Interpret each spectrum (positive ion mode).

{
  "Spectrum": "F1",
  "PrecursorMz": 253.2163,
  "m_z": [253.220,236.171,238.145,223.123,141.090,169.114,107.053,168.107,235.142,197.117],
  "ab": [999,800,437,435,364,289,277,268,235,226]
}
Unknown. Retention 0.9 min.

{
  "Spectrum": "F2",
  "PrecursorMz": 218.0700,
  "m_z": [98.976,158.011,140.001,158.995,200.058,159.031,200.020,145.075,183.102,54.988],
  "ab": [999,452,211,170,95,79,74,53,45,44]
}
Probably not a sample metabolite as such: calcium adduct ion, CaC7H16NO4+. Estimated probability 0.62. Retention 1.1 min.

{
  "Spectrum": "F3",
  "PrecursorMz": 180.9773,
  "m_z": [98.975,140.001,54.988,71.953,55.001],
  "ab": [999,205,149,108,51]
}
Reads as inorganic or metal-containing ion. Estimated probability 0.80. Retention 1.2 min.

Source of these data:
Run type: standard
Method: positive mode QTOF lipidomics
Material: lipid standard mixture
Data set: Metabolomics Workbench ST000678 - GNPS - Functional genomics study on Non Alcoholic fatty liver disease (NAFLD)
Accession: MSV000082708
